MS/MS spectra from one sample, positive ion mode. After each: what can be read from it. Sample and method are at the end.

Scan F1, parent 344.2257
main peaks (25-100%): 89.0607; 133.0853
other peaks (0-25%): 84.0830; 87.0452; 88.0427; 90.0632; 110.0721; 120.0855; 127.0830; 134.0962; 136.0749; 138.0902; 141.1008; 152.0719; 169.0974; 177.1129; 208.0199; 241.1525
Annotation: Tentative composition C14H34NO8+. Eluted at 3.0 min.

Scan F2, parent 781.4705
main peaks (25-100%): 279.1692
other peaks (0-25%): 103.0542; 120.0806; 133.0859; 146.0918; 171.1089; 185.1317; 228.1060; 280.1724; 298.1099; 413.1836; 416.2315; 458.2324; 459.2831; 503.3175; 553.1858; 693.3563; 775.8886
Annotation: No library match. Formula: undetermined. Fragments with one fitting formula: 133.0859 C6H13O3+, 120.0806 C8H10N+, 103.0542 C8H7+. Eluted at 3.4 min.

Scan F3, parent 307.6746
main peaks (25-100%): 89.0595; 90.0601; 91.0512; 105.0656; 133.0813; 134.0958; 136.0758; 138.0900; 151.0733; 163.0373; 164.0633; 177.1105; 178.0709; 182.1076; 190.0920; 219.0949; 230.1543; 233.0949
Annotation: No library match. Formula: undetermined. Fragments with one fitting formula: 89.0595 C4H9O2+. Eluted at 3.6 min.

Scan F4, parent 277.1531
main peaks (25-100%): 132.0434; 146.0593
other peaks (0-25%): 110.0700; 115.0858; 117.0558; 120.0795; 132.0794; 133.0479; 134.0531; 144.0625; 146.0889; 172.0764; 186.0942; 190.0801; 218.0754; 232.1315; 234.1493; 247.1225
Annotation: Ion C15H21N2O3+, likely [M+H]+ of C15H20N2O3; structure open. Eluted at 2.8 min.
Fragment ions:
234.1493 C14H20NO2+
232.1315 C14H18NO2+
146.0593 C9H8NO+
132.0794 C9H10N+
132.0434 C8H6NO+
120.0795 C8H10N+
115.0858 C5H11N2O+

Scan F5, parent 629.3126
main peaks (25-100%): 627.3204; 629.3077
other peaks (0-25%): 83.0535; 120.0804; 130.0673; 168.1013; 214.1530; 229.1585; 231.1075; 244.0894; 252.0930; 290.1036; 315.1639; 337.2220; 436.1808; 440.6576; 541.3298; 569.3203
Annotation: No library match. Formula: undetermined. Fragments with one fitting formula: 120.0804 C8H10N+. Eluted at 3.6 min.

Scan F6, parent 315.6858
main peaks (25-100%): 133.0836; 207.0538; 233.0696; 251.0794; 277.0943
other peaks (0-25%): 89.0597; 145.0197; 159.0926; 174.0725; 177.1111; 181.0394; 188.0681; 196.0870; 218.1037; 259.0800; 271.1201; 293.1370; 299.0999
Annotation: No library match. Formula: undetermined. Fragments with one fitting formula: 89.0597 C4H9O2+. Eluted at 3.6 min.

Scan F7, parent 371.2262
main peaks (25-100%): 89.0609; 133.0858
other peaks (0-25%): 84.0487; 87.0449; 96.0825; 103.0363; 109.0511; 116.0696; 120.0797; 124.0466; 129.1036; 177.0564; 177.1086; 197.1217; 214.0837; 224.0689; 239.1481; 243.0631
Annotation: The ion is C16H35O9+. This ion alone may not settle the call. Eluted at 3.1 min.

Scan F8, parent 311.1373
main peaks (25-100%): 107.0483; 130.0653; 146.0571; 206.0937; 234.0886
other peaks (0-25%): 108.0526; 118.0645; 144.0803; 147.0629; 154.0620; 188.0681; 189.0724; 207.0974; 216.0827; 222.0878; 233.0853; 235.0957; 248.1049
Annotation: Tentatively O=C(O)C(Cc1c[nH]c2ccccc12)NCc1ccc(O)cc1 or a related isomer (C18H18N2O3, [M+H]+). Eluted at 3.5 min.
Fragment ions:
248.1049 C17H14NO+
234.0886 C16H12NO+
206.0937 C12H14O3+•
154.0620 C8H10O3+•
144.0803 C10H10N+
130.0653 C9H8N+
118.0645 C8H8N+
107.0483 C7H7O+
Candidates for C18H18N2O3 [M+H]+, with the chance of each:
O=C(O)C(Cc1c[nH]c2ccccc12)NCc1ccc(O)cc1 0.28
O=C(O)C(Cc1c[nH]c2ccccc12)NCc1ccccc1O 0.04
not listed 0.68

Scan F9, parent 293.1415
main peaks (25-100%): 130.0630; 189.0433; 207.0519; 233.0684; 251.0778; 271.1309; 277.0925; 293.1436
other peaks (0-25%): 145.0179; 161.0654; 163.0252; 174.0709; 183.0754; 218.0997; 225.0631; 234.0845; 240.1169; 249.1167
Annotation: Likely calcium adduct ion: CaC15H25O3+. Eluted at 3.5 min.

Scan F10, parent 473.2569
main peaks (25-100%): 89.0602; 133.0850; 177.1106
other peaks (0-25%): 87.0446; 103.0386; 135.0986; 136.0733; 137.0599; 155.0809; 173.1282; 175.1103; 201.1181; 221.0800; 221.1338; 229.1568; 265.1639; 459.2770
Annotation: Ion C20H41O12+, likely [M+H]+ of C20H40O12; structure open. Eluted at 3.4 min.
Fragment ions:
265.1639 C12H25O6+
229.1568 C16H21O+
221.0800 C12H13O4+
177.1106 C8H17O4+
133.0850 C6H13O3+
103.0386 C4H7O3+
89.0602 C4H9O2+
87.0446 C4H7O2+

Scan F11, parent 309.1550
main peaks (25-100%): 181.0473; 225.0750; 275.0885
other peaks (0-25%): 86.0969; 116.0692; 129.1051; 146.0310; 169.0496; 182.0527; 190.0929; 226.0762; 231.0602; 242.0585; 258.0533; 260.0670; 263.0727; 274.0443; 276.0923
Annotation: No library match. Formula: undetermined. Fragments with one fitting formula: 116.0692 C5H10NO2+, 86.0969 C5H12N+. Eluted at 2.9 min.

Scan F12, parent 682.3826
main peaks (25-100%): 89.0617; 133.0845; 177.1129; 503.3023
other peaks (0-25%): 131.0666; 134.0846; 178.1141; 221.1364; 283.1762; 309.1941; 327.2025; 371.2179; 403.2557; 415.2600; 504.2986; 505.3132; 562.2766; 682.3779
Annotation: Tentative composition C28H60NO17+. Likely class: Organooxygen compounds. Eluted at 3.3 min.
Fragment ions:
682.3779 C28H60NO17+ precursor
504.2986 C21H46NO12+
503.3023 C22H47O12+
371.2179 C23H31O4+
283.1762 C15H25NO4+•
221.1364 C10H21O5+
177.1129 C11H15NO+•
133.0845 C6H13O3+

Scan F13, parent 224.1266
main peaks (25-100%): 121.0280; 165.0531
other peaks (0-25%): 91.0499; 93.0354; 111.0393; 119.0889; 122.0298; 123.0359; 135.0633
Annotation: Tentative composition C12H18NO3+. This scan alone may not settle the call. Eluted at 1.8 min.
Fragment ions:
165.0531 C9H9O3+
121.0280 C7H5O2+

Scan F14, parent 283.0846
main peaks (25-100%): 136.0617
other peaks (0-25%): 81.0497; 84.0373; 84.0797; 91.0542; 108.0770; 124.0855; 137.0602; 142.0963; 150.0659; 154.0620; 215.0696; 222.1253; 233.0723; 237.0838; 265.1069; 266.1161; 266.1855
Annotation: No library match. Ranked ion formulas (unconfirmed): C11H15N4O3S+ (59% of fragment height). Fragments with one fitting formula: 137.0602 C8H9O2+, 91.0542 C7H7+, 84.0797 C5H10N+. Eluted at 2.6 min.

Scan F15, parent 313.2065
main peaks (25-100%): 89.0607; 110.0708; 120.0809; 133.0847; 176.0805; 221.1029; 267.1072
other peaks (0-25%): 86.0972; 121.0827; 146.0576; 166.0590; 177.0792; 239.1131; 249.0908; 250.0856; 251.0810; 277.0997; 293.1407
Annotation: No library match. Formula: undetermined. Fragments with one fitting formula: 120.0809 C8H10N+, 86.0972 C5H12N+. Eluted at 3.6 min.

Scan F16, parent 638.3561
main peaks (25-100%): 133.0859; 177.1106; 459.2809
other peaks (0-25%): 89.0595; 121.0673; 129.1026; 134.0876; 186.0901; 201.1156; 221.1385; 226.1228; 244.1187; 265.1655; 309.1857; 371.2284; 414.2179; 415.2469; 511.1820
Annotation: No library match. Formula: undetermined. Fragments with one fitting formula: 133.0859 C6H13O3+, 129.1026 C6H13N2O+, 89.0595 C4H9O2+. Eluted at 3.2 min.

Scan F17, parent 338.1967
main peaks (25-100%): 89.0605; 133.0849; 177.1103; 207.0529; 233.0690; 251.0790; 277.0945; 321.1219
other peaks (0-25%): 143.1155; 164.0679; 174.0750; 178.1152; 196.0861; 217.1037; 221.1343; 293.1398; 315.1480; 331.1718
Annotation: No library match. Formula: undetermined. Mass differences fit C2H7N to 293.1398. Fragments with one fitting formula: 89.0605 C4H9O2+. Eluted at 3.6 min.

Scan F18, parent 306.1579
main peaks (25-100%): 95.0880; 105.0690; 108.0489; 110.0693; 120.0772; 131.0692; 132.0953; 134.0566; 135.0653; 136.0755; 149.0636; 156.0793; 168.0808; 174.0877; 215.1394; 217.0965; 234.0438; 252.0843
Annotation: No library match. Formula: undetermined. Fragments with one fitting formula: 105.0690 C8H9+. Eluted at 2.9 min.

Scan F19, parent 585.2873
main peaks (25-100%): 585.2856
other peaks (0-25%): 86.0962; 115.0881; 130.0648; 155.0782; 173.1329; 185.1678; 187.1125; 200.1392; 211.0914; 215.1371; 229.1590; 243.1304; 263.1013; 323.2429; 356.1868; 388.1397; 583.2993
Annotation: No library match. Formula: undetermined. Fragments with one fitting formula: 173.1329 C13H17+, 130.0648 C9H8N+, 86.0962 C5H12N+. Eluted at 3.5 min.

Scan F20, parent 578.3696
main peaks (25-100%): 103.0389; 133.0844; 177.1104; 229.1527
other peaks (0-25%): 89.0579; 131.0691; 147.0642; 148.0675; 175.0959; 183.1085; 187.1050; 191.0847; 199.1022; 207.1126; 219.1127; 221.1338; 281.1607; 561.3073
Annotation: Tentative composition C25H56NO13+. Eluted at 3.5 min.
Fragment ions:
191.0847 C15H11+
177.1104 C8H17O4+
175.0959 C8H15O4+
147.0642 C6H11O4+
133.0844 C6H13O3+
131.0691 C6H11O3+
103.0389 C4H7O3+
Candidates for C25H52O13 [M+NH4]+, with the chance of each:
COCCOCCOCCOCCOCCOCCOCCOCCOCCOCCOCCOCCO 0.39
not listed 0.61

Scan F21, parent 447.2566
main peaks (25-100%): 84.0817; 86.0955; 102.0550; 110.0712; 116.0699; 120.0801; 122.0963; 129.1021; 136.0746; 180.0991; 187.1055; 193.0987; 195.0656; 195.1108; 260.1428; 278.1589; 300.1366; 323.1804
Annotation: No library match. Formula: undetermined. Fragments with one fitting formula: 122.0963 C8H12N+, 120.0801 C8H10N+, 116.0699 C5H10NO2+, 102.0550 C4H8NO2+, 86.0955 C5H12N+. Eluted at 3.4 min.

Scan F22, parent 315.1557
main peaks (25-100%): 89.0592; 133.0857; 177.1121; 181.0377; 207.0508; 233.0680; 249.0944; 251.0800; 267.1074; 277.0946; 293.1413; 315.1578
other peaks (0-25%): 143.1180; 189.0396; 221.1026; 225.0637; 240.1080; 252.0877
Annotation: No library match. Formula: undetermined. Fragments with one fitting formula: 143.1180 C7H15N2O+, 89.0592 C4H9O2+. Eluted at 3.6 min.

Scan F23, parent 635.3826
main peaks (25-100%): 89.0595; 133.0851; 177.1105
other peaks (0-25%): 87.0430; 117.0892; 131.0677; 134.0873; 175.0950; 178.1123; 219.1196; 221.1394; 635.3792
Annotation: [M+H]+ of C28H58O15; best candidate, uncertain: HO-PEG14-OH, OCCOCCOCCOCCOCCOCCOCCOCCOCCOCCOCCOCCOCCOCCO. Likely class: Organooxygen compounds. Eluted at 3.6 min.
Fragment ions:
635.3792 C28H59O15+ precursor
177.1105 C8H17O4+
175.0950 C8H15O4+
133.0851 C6H13O3+
89.0595 C4H9O2+
87.0430 C4H7O2+
Candidates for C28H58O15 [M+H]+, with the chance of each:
HO-PEG14-OH, OCCOCCOCCOCCOCCOCCOCCOCCOCCOCCOCCOCCOCCOCCO 0.66
not listed 0.34

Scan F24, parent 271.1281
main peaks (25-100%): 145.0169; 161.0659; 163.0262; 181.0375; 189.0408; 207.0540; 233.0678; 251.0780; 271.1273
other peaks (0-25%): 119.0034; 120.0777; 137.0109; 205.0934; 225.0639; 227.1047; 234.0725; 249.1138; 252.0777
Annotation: Likely calcium adduct ion: CaC9H24N2O3Na+. Eluted at 3.4 min.

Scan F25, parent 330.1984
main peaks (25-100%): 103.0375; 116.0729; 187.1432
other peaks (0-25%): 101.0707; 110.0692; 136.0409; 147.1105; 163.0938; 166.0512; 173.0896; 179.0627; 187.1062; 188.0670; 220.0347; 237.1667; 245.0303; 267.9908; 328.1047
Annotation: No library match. Formula: undetermined. Fragments with one fitting formula: 103.0375 C4H7O3+, 101.0707 C4H9N2O+. Eluted at 2.9 min.

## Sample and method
Listed for the study as a whole: Homo sapiens, Bacteria
Mass spectrometer: Orbitrap Fusion
Preparation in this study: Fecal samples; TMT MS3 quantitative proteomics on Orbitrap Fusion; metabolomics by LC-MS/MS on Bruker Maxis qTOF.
Study design: Fecal samples from patients with ulcerative colitis of varying endoscopic severity were profiled by metabolomics and TMT metaproteomics. The design compares severity groups (UC 1 to 5) based on clinical endoscopic scores.
Data set: UC Severity Multiomics MSV000082094
Tags: Ulcerative Colitis, Metaproteomics, Quantitative Proteomics
